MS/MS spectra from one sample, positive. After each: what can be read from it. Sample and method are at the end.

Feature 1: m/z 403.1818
SHORT (≤ 8 %): 86.0596 [C4H8NO+]	133.0954	183.1377 [C11H19O2+]	250.1075
MEDIUM (8–33 %): 67.0157	73.0732	84.0433 [C4H6NO+]	116.0658	152.0258	169.0613	206.1139	210.0870 [C9H12N3O3+]	301.1534	325.1441	343.1599 [C14H23N4O6+]	361.1670
TALL (> 33 %): 193.0588 [C9H9N2O3+]	211.0682
Annotation: Tentative composition C16H27N4O8+. (p = 0.58). Retention 472 s.
Ranked candidates: CC(=O)N(O)CCCNC(=O)CC1(O)CC(=O)N(CCCN(O)C(C)=O)C1=O as [M+H]+ (39%); Schizokinen, CC(=O)N(O)CCCNC(=O)CC(O)(CC(=O)NCCCN(O)C(C)=O)C(=O)O as [M+H-H2O]+ (13%); something else (48%)

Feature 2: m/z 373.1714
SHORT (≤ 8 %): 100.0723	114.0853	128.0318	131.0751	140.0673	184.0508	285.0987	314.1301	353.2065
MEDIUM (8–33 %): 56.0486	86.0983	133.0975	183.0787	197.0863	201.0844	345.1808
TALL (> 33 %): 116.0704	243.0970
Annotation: Low-mass fragments fit 116.0704 C5H10NO2+, 56.0486 C3H6N+. No confident formula. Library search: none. Retention 476 s.

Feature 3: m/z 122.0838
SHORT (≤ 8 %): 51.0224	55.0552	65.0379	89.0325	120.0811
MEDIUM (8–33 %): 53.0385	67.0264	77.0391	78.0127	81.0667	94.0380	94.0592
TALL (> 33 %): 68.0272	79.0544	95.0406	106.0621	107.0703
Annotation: Low-mass fragments fit 79.0544 C6H7+, 65.0379 C5H5+, 53.0385 C4H5+. No confident formula. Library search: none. Retention 479 s.

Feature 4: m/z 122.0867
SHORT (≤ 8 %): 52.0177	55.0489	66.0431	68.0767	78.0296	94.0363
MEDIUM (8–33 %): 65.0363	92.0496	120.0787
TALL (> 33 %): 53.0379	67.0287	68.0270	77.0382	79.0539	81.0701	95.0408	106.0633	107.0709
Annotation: No confident formula. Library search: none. Retention 482 s.

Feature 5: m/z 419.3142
SHORT (≤ 8 %): 297.9720	298.0208
MEDIUM (8–33 %): 390.3022
TALL (> 33 %): 57.0707	71.0860 [C5H11+]	85.0968	149.0223 [C8H5O3+]
Annotation: Likely formula C26H42O4 ([M+H]+, ion C26H43O4+). This scan alone may not settle the call. (p = 0.73). Retention 496 s.
Ranked candidates for C26H42O4 [M+H]+: Diisononyl phthalate, CC(C)CCCCCCOC(=O)c1ccccc1C(=O)OCCCCCCC(C)C (30%); Dinonyl phthalate, CCCCCCCCCOC(=O)c1ccccc1C(=O)OCCCCCCCCC (6%); Octyl decyl phthalate, CCCCCCCCCCOC(=O)c1ccccc1C(=O)OCCCCCCCC (5%); something else (59%)

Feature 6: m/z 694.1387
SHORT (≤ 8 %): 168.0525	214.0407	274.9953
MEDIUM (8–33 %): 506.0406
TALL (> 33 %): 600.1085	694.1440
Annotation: Tentative composition C36H31N3O6P3+. This scan alone may not settle the call. Retention 503 s.

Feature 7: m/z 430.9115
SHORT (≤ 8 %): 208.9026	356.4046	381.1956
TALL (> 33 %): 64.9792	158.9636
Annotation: Reads as inorganic or metal-containing ion. (p = 0.65). Retention 526 s.

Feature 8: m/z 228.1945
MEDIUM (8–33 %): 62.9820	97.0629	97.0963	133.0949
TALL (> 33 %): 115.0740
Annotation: Formula candidates: C13H26NO2+ 0.16. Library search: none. Retention 530 s.

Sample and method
Instrument: 6530A Q-TOF LC/MS
Preparation in this study: Standards analysed by LC-MS/MS on an Agilent 6530A Q-TOF with collision energies of 10, 20 and 30 eV.
Material: schizokinen (precursor m/z 421)
Run type: standard
Title: Schizokinen and its analogues - MS2 - molecular networking
MassIVE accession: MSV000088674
